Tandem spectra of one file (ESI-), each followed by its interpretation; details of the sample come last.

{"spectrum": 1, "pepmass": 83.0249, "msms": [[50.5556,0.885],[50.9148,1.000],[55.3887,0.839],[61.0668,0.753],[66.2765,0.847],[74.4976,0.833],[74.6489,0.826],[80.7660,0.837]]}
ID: Best ion formula, uncertain: C3H3N2O-. This scan alone may not settle the call. Much of the strong signal is not assigned to this ion. Eluted at 9.7 min. Collision energy 35.

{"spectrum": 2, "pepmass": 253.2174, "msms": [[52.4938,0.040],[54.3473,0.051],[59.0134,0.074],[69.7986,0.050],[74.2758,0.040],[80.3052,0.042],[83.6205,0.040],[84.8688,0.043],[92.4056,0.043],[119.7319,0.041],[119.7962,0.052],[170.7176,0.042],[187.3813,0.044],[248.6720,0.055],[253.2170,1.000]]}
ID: Best ion formula, uncertain: C16H29O2-. This scan alone may not settle the call. Eluted at 9.7 min. Collision energy 35.

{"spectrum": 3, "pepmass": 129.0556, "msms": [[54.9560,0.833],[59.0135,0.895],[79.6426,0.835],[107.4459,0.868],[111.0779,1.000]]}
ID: Best ion formula, uncertain: C6H9O3-. Much of the strong signal is not assigned to this ion. Eluted at 9.7 min. Collision energy 35.

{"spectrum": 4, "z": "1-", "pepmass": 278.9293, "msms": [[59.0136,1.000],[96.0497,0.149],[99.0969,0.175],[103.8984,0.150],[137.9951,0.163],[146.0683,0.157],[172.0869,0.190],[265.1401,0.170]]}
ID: Reads as salt cluster ion (C4H6O8ClNaK-). This scan alone may not settle the call. Eluted at 9.7 min. Collision energy 35.

{"spectrum": 5, "pepmass": 311.1689, "msms": [[59.0134,0.128,"C2H3O2-"],[62.0759,0.104],[91.8948,0.108],[149.9819,0.121],[150.0190,0.108],[183.0117,0.490,"C8H7O3S-"],[311.1685,1.000,"precursor"]]}
ID: Best ion formula, uncertain: C17H27O3S-. This scan alone may not settle the call. Eluted at 9.7 min. Collision energy 35.

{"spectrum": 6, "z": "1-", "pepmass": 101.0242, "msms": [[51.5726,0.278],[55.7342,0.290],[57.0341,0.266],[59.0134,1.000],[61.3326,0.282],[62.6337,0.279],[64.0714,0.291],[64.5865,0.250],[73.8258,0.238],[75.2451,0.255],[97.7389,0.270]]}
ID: Best ion formula, uncertain: C4H5O3-. Much of the strong signal is not assigned to this ion. Eluted at 9.7 min. Collision energy 35.

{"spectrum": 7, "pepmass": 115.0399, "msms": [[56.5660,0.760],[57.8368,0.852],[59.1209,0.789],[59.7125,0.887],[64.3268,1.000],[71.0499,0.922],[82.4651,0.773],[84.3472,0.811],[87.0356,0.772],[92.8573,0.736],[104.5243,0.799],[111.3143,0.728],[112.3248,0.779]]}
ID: Likely formula C5H8O3 ([M-H]-, ion C5H7O3-). Much of the strong signal is not assigned to this ion. The spectrum may be mixed. Eluted at 9.8 min. Collision energy 35.

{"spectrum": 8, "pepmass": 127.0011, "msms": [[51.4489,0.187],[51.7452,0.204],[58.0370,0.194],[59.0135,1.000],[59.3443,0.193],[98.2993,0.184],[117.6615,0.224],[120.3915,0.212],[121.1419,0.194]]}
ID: The ion is C3H4NaO4-. Another ion of the same compound would help confirm this. Much of the strong signal is not assigned to this ion. Eluted at 9.8 min. Collision energy 35.

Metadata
Source: Vibrio cholerae
Instrument: Thermo Fusion Orbitrap
Study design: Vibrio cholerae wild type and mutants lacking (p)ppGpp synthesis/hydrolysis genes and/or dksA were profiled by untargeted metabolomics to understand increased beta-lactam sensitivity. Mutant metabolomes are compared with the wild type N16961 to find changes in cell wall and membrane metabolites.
Material: bacterial cells
Method: hilic neg
Strain: N16961 background
Sample: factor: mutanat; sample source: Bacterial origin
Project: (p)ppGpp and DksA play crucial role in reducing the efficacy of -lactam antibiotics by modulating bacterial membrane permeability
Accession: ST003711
